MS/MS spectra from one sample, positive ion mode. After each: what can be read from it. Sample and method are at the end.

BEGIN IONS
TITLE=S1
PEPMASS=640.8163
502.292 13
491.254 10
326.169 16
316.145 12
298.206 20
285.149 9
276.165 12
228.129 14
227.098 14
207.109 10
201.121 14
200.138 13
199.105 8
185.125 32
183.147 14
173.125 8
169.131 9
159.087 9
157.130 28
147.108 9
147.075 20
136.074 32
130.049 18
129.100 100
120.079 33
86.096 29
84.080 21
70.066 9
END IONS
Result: By mass alone: 86.096 C5H12N+, 84.080 C5H10N+, 70.066 C4H8N+. Possible markers: 86.096 (leucine or isoleucine immonium), 84.080 (lysine or pipecolate immonium). Formula: undetermined. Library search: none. tR 3.8 min.

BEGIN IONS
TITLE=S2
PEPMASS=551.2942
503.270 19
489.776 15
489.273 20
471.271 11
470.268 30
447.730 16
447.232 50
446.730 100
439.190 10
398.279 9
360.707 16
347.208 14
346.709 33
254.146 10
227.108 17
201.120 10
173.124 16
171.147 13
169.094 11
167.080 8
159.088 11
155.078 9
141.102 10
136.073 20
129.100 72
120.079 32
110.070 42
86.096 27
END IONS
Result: By mass alone: 86.096 C5H12N+. Possible markers: 86.096 (leucine or isoleucine immonium). Formula: undetermined. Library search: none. tR 3.7 min.

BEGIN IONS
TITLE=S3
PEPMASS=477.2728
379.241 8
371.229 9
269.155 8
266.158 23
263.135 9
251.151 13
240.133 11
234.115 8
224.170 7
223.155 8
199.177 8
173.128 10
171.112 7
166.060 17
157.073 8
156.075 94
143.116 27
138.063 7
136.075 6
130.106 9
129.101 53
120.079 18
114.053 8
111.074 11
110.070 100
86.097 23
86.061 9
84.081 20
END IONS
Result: Ion formula probably C21H41N4O6S+. This spectrum alone may not be enough to confirm it. tR 3.8 min.

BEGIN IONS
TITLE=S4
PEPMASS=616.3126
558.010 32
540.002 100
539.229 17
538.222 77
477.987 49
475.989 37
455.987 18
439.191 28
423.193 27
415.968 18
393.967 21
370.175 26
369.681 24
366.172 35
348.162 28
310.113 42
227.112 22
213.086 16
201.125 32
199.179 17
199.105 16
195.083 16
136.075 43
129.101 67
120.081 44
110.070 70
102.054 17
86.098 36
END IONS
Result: By mass alone: 102.054 C4H8NO2+. Formula: undetermined. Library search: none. tR 3.9 min.

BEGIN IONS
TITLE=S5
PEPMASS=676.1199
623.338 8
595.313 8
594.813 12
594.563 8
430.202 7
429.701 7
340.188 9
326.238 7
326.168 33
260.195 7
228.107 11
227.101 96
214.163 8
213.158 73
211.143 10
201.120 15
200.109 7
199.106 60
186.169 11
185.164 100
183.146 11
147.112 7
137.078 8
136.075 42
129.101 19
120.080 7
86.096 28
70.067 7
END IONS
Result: By mass alone: 147.112 C6H15N2O2+, 86.096 C5H12N+. Possible markers: 86.096 (leucine or isoleucine immonium). Formula: undetermined. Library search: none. tR 3.9 min.

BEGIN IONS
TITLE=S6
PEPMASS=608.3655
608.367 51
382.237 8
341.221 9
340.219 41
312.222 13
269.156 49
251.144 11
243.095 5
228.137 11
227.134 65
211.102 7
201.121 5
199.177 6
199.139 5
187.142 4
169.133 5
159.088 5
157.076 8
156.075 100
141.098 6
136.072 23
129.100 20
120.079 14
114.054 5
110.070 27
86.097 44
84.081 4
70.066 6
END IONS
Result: By mass alone: 86.097 C5H12N+, 70.066 C4H8N+. Possible markers: 86.097 (leucine or isoleucine immonium). Formula: undetermined. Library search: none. tR 3.7 min.

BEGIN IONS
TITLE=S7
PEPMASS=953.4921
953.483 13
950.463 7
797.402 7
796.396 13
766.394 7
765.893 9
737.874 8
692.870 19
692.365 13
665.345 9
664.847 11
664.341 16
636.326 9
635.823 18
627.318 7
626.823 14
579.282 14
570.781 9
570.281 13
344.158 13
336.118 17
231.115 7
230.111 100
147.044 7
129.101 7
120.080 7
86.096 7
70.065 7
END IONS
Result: By mass alone: 86.096 C5H12N+, 70.065 C4H8N+. Formula: undetermined. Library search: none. tR 3.9 min.

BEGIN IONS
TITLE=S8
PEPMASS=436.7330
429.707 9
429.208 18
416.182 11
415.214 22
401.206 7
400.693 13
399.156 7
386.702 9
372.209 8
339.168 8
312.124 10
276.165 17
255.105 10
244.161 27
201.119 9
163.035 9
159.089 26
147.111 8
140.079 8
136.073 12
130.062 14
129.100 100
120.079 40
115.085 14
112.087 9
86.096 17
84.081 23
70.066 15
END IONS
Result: By mass alone: 86.096 C5H12N+, 84.081 C5H10N+, 70.066 C4H8N+. Possible markers: 86.096 (leucine or isoleucine immonium), 84.081 (lysine or pipecolate immonium). Formula: undetermined. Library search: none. tR 3.7 min.

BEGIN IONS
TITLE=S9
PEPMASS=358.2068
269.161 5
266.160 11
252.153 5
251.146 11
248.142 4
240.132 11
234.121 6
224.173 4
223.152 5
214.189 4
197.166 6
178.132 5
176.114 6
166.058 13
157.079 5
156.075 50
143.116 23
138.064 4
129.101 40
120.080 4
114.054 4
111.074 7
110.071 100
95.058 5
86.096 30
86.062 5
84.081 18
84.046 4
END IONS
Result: By mass alone: 110.071 C5H8N3+, 86.096 C5H12N+, 84.081 C5H10N+. Possible markers: 110.071 (histidine immonium), 86.096 (leucine or isoleucine immonium), 84.081 (lysine or pipecolate immonium). Formula: undetermined. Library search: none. tR 3.8 min.

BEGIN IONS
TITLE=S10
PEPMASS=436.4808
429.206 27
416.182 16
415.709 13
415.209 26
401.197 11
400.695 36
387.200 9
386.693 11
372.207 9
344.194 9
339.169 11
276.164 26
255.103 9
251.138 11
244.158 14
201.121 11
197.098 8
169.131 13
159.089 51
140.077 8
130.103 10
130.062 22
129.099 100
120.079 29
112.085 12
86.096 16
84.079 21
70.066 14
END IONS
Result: By mass alone: 86.096 C5H12N+, 70.066 C4H8N+. Possible markers: 86.096 (leucine or isoleucine immonium). Formula: undetermined. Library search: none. tR 3.7 min.

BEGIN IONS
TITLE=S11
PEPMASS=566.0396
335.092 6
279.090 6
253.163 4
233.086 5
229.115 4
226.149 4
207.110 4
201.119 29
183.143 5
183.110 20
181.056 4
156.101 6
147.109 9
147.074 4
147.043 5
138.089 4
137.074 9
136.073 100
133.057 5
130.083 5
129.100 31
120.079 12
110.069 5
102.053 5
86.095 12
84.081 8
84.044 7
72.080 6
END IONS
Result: By mass alone: 86.095 C5H12N+, 84.081 C5H10N+, 84.044 C4H6NO+, 72.080 C4H10N+. Formula: undetermined. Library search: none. tR 3.6 min.

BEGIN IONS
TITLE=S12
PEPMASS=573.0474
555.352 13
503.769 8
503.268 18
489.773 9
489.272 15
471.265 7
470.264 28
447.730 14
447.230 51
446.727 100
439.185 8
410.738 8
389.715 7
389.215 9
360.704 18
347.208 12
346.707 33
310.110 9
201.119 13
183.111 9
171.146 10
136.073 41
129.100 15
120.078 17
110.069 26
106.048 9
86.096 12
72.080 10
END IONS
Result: By mass alone: 86.096 C5H12N+, 72.080 C4H10N+. Formula: undetermined. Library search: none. tR 3.6 min.

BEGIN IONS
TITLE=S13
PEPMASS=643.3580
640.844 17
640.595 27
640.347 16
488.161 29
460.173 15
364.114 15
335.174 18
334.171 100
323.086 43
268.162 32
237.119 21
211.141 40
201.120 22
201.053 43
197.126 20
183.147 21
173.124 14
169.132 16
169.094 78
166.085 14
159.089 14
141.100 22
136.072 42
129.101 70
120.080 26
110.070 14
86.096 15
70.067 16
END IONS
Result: By mass alone: 86.096 C5H12N+. Possible markers: 86.096 (leucine or isoleucine immonium). Formula: undetermined. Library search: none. tR 3.8 min.

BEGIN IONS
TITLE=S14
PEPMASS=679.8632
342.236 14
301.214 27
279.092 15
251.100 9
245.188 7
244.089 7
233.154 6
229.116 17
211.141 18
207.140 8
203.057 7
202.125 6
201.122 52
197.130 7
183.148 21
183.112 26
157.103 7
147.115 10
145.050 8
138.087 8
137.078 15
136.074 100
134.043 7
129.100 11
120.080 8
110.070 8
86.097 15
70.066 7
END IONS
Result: By mass alone: 70.066 C4H8N+. Formula: undetermined. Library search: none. tR 4.0 min.

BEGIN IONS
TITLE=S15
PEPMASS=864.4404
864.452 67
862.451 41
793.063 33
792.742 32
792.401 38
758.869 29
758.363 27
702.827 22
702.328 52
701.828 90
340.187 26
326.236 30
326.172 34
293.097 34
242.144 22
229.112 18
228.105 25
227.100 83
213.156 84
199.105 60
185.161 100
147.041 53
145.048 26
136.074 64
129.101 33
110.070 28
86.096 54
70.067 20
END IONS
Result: By mass alone: 86.096 C5H12N+. Possible markers: 86.096 (leucine or isoleucine immonium). Formula: undetermined. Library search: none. tR 3.7 min.

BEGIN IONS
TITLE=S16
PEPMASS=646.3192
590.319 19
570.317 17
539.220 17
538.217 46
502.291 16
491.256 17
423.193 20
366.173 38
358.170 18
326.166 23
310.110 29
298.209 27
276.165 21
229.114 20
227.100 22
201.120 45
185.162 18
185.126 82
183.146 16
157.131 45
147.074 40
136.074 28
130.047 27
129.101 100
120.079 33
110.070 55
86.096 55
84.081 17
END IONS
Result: By mass alone: 86.096 C5H12N+, 84.081 C5H10N+. Possible markers: 86.096 (leucine or isoleucine immonium), 84.081 (lysine or pipecolate immonium). Formula: undetermined. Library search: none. tR 3.8 min.

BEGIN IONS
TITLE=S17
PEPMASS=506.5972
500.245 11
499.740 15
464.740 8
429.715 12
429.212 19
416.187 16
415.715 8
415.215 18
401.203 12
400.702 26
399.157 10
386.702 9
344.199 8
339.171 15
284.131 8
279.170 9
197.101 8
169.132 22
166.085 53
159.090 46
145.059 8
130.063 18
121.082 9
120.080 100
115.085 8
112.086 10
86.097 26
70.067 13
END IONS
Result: By mass alone: 115.085 C5H11N2O+, 86.097 C5H12N+. Possible markers: 86.097 (leucine or isoleucine immonium). Formula: undetermined. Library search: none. tR 3.9 min.

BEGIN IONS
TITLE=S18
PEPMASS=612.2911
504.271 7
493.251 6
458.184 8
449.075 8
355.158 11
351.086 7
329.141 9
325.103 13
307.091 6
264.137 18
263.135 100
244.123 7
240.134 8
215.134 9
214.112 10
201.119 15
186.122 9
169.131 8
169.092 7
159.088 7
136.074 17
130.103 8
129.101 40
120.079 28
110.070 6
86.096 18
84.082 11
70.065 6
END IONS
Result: By mass alone: 86.096 C5H12N+, 84.082 C5H10N+, 70.065 C4H8N+. Possible markers: 86.096 (leucine or isoleucine immonium). Formula: undetermined. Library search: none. tR 3.8 min.

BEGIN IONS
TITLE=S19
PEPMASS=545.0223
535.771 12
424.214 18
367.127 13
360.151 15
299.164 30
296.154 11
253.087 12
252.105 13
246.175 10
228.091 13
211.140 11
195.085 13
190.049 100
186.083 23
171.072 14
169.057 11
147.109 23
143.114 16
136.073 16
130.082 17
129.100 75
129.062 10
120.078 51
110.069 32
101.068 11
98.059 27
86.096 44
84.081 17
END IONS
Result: By mass alone: 86.096 C5H12N+, 84.081 C5H10N+. Possible markers: 86.096 (leucine or isoleucine immonium), 84.081 (lysine or pipecolate immonium). Formula: undetermined. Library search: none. tR 3.6 min.

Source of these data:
Organism: Solanum tuberosum
Acquired on: maXis
Preparation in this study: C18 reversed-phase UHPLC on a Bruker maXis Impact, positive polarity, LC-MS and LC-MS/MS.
Sample: method: C18 RP-UHPLC, positive mode, maXis Impact
Study: Food potato 2018
Accession: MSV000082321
